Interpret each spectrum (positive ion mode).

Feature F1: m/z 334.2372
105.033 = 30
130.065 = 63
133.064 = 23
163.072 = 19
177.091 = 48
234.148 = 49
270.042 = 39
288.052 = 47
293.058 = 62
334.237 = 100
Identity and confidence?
C20H32NO3+; most likely C20H31NO3 as [M+H]+. No structure assigned. Estimated probability 0.76. Eluted at 4.0 min.
Peaks:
105.033: C7H5O+
130.065: C9H8N+
133.064: C9H9O+
177.091: C11H13O2+
234.148: C14H20NO2+
334.237: precursor

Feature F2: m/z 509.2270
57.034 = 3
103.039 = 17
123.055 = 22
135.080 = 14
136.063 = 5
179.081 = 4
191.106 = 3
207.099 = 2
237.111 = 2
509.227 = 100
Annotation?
Ion formula probably C28H33N2O7+. Estimated probability 0.61. Eluted at 4.2 min.
Peaks:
57.034: C3H5O+
103.039: C4H7O3+
123.055: C6H7N2O+
135.080: C9H11O+
136.063: C7H8N2O+•
179.081: C9H11N2O2+
191.106: C12H15O2+
237.111: C13H17O4+
509.227: precursor
Chance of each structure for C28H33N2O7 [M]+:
CC(C)(c1ccc(OCC(O)COC=O)cc1)c1ccc(OCC(O)C[n+]2cccc(C(N)=O)c2)cc1 (in silico), p=18%
not listed, p=82%

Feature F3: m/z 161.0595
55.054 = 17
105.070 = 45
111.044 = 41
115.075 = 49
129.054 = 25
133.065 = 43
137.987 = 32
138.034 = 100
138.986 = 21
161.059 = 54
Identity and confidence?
Precursor loses CO to 133.065. Small ions: 105.070 C8H9+, 55.054 C4H7+. No formula scored well. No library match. Eluted at 3.6 min.

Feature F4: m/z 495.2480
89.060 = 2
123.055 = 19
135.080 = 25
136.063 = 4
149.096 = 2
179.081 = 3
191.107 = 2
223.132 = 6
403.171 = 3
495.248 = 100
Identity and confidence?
Small ions: 149.096 C10H13O+, 135.080 C9H11O+, 123.055 C6H7N2O+, 89.060 C4H9O2+. No formula scored well. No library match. Eluted at 4.2 min.

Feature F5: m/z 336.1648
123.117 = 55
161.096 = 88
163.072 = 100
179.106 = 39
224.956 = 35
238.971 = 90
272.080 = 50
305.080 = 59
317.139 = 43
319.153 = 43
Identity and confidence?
Small ions: 123.117 C9H15+. No formula scored well. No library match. Eluted at 3.8 min.

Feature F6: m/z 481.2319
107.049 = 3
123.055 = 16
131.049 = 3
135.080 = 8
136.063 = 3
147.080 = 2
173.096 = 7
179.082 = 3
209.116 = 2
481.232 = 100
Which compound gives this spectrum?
C27H33N2O6+; most likely C27H32N2O6 as [M+H]+. No structure assigned. Estimated probability 0.76. Eluted at 4.1 min.
Peaks:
107.049: C7H7O+
123.055: C6H7N2O+
131.049: C9H7O+
135.080: C9H11O+
136.063: C7H8N2O+•
147.080: C10H11O+
173.096: C12H13O+
179.082: C9H11N2O2+
209.116: C12H17O3+
481.232: precursor

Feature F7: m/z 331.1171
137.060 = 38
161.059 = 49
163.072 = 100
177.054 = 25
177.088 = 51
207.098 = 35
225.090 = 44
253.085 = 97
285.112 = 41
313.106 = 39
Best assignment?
C18H19O6+; most likely C18H18O6 as [M+H]+. No structure assigned. Estimated probability 0.98. Eluted at 3.9 min.
Peaks:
137.060: C8H9O2+
161.059: C10H9O2+
177.054: C10H9O3+
225.090: C15H13O2+
253.085: C16H13O3+
285.112: C17H17O4+
313.106: C18H17O5+
Chance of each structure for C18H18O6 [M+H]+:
Ficusal, COc1cc(C2Oc3c(OC)cc(C=O)cc3C2CO)ccc1O, p=26%
not listed, p=74%

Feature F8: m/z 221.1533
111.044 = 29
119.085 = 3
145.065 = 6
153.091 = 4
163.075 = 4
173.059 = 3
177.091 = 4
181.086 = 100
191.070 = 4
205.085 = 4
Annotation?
Ion formula probably C14H21O2+. Much of the strong signal is not assigned to this ion. Eluted at 4.1 min.

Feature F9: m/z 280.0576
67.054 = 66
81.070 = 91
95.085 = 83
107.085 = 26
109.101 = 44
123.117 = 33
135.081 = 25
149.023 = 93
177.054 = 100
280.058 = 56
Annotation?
Ion formula C14H11NNaO4+; adduct and structure open. This ion alone may not settle the call. Eluted at 4.3 min.

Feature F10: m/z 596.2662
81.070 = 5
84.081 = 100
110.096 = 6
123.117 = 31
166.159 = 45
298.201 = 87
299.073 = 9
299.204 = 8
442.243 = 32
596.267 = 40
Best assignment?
Ion formula probably C27H43NNaO12+. This ion alone may not settle the call. Estimated probability 0.76. Eluted at 4.0 min.
Peaks:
81.070: C6H9+
84.081: C5H10N+
110.096: C7H12N+
123.117: C9H15+
166.159: C11H20N+
298.201: C16H28NO4+
299.073: C11H16NaO8+
442.243: C22H36NO8+
596.267: precursor

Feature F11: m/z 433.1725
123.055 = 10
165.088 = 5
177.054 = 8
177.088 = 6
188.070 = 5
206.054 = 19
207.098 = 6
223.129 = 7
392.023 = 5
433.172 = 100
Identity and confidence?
Ion formula probably C23H26N2NaO5+. Estimated probability 0.68. Eluted at 4.0 min.
Peaks:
123.055: C6H7N2O+
177.054: C10H9O3+
177.088: C9H14NaO2+
188.070: C11H10NO2+
206.054: C9H11NaO4+•
433.172: precursor

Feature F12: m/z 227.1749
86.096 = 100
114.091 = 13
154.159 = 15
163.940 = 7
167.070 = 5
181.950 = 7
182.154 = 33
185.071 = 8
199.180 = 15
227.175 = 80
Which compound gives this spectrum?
C12H23N2O2+; most likely C12H22N2O2 as [M+H]+. No structure assigned. This scan alone may not settle the call. Estimated probability 0.93. Eluted at 3.8 min.
Peaks:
86.096: C5H12N+
114.091: C6H12NO+
154.159: C10H20N+
182.154: C11H20NO+
199.180: C11H23N2O+
227.175: precursor
Chance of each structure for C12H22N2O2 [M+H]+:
Cyclo(L-leucyl-leucyl), CC(C)CC1NC(=O)C(CC(C)C)NC1=O, p=19%
cyclo(L-isoleucyl-isoleucyl), CCC(C)C1NC(=O)C(C(C)CC)NC1=O, p=7%
Cyclo-(Leu-Ile), CCC(C)C1N=C(O)C(CC(C)C)N=C1O, p=5%
3,3,6,6-tetraethylpiperazine-2,5-dione, CCC1(CC)NC(=O)C(CC)(CC)NC1=O, p=5%
not listed, p=64%

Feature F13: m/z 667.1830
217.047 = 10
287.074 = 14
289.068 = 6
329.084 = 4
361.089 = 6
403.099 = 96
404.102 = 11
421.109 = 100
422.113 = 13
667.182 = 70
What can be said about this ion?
[M+Na]+ of C28H36O17; a weak lead is COc1cc(C=CC(=O)OC2C(O)C(CO)OC2(COC(C)=O)OC2OC(COC(C)=O)C(O)C(O)C2OC(C)=O)ccc1O or something close to it. Estimated probability 0.51. Eluted at 3.9 min.
Peaks:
217.047: C10H10NaO4+
287.074: C10H16NaO8+
289.068: C13H14NaO6+
329.084: C12H18NaO9+
361.089: C16H18NaO8+
403.099: C18H20NaO9+
421.109: C18H22NaO10+
667.182: precursor

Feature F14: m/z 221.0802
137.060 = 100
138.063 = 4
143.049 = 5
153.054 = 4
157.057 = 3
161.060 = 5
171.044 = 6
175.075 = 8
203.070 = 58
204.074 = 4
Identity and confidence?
Likely Feruperic acid, COc1cc(C=CC=CC(=O)O)ccc1O or a close isomer (C12H12O4, [M+H]+). Estimated probability 0.71. Eluted at 4.4 min.
Peaks:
137.060: C8H9O2+
143.049: C10H7O+
161.060: C10H9O2+
171.044: C11H7O2+
175.075: C11H11O2+
203.070: C12H11O3+
Chance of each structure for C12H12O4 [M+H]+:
Feruperic acid, COc1cc(C=CC=CC(=O)O)ccc1O, p=43%
not listed, p=57%

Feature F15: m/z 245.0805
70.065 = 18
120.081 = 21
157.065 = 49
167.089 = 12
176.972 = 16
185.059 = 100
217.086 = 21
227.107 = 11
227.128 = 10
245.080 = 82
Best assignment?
Precursor loses CO to 217.086, C2H4O2 to 185.059. Small ions: 70.065 C4H8N+. Commonly read as 70.065 (proline immonium), though other structures fit. No formula scored well. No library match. Eluted at 4.1 min.

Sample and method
Instrument: Q Exactive
Run type: medium control
Material: fungal culture extract
Extract: ethyl acetate
Time: 3 weeks
Method: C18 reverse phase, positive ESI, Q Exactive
Project: Chemical and Genetic Fungal Diversity
